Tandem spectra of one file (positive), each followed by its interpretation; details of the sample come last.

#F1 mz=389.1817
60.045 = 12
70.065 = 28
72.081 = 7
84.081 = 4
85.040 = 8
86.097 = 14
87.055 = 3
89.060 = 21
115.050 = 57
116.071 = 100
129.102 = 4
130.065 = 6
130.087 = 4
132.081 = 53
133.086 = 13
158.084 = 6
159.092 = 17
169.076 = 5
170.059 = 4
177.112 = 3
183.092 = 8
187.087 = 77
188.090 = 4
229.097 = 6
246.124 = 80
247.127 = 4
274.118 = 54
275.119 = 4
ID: Fragment formulas: 274.118 C14H16N3O3+, 246.124 C13H16N3O2+, 187.087 C11H11N2O+, 132.081 C9H10N+, 116.071 C5H10NO2+, 115.050 C4H7N2O2+. [M+H]+ of C19H24N4O5; probably NC(CO)C(=O)NC(Cc1c[nH]c2ccccc12)C(=O)N1CCCC1C(=O)O or a near isomer. Estimated probability 0.75. Retention 2.7 min.
Candidates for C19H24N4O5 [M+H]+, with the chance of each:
  0.75 NC(CO)C(=O)NC(Cc1c[nH]c2ccccc12)C(=O)N1CCCC1C(=O)O
  0.25 none of these

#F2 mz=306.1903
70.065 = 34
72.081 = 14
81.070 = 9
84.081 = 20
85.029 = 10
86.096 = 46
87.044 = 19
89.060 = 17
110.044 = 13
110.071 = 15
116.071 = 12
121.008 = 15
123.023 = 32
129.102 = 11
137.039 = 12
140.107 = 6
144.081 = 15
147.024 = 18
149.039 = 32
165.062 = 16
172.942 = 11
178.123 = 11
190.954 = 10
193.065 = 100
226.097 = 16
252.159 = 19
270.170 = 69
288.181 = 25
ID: Assigned ions: 270.170 C14H24NO4+, 86.096 C5H12N+, 70.065 C4H8N+. Ion formula probably C14H28NO6+. Estimated probability 0.66. Retention 2.7 min.
Candidates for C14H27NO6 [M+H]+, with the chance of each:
  0.26 amiprilose, CN(C)CCCOC1C(C(O)CO)OC2OC(C)(C)OC21
  0.06 CCCCCCCC(=O)NC1C(O)OC(CO)C(O)C1O
  0.68 none of these

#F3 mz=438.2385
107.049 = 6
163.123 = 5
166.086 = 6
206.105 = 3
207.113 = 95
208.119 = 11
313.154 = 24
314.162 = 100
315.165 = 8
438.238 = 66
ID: Ranked ion formulas (unconfirmed): C25H32N3O4+ 0.55. The first would be C25H31N3O4 as [M+H]+. Under C25H32N3O4+: peaks explained: 313.154 C18H21N2O3+, 207.113 C11H15N2O2+, 166.086 C9H12NO2+, 163.123 C10H15N2+, 107.049 C7H7O+. Retention 3.6 min.

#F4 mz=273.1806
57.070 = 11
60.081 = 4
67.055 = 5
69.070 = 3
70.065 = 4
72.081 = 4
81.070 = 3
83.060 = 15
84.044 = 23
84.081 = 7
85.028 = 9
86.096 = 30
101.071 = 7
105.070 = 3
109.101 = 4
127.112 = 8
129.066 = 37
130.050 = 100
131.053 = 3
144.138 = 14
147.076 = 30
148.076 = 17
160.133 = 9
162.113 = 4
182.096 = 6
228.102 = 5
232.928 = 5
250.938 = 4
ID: Assigned ions: 147.076 C5H11N2O3+, 130.050 C5H8NO3+, 129.066 C5H9N2O2+, 86.096 C5H12N+. Tentatively N-octanoylglutamine, CCCCCCCC(=O)NC(CCC(N)=O)C(=O)O (C13H24N2O4, [M+H]+). Likely class: Carboxylic acids and derivatives. Estimated probability 0.62. Retention 3.6 min.
Candidates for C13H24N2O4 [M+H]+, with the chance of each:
  0.62 N-octanoylglutamine, CCCCCCCC(=O)NC(CCC(N)=O)C(=O)O
  0.38 none of these

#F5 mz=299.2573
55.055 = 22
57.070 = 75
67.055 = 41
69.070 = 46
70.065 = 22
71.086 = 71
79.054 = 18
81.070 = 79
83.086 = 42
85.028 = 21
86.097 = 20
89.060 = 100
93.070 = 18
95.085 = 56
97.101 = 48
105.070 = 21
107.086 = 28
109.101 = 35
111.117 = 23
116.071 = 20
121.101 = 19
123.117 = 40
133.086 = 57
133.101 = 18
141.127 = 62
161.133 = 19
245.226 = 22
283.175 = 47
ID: Losses from the precursor: 3 H2O to 245.226. Fragments with one fitting formula: 89.060 C4H9O2+, 81.070 C6H9+, 57.070 C4H9+. Retention 3.7 min.

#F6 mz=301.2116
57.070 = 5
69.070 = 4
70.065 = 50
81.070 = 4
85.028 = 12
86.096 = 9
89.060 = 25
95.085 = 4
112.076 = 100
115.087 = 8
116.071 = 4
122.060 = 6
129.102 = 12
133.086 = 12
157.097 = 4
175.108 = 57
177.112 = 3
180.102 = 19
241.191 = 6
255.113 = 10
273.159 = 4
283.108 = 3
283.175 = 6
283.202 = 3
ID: Ion formula probably C15H29N2O4+. The call may need more than this one scan. Estimated probability 0.63. Retention 3.8 min.

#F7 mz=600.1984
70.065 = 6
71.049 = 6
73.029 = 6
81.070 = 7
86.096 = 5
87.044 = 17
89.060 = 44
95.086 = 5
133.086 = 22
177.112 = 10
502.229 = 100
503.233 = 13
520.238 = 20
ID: Fragments with one fitting formula: 89.060 C4H9O2+, 87.044 C4H7O2+, 81.070 C6H9+. Retention 3.9 min.

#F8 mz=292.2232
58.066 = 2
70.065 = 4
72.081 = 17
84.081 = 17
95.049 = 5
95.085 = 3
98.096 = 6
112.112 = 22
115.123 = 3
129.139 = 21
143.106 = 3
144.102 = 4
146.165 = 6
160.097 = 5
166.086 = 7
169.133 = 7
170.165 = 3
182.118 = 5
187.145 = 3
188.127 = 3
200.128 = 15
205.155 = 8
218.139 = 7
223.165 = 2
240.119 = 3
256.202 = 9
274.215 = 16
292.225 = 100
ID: Ranked ion formulas (unconfirmed): C13H30N3O4+ 0.63. The first would be C13H29N3O4 as [M+H]+. Under C13H30N3O4+: assigned ions: 129.139 C7H17N2+, 112.112 C7H14N+, 84.081 C5H10N+. Losses from the precursor: 2 H2O to 256.202, C6H10O4 to 146.165. Retention 4.1 min.

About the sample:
Sample origin: Homo sapiens
Acquired on: Q Exactive
Study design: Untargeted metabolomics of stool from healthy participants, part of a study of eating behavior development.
Method: C18 RP-UHPLC, Q Exactive, positive mode
Material: stool
Extract: ethanol-water (9:1)
Clinical group: healthy
Title: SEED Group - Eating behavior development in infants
Keywords: Metabolomics
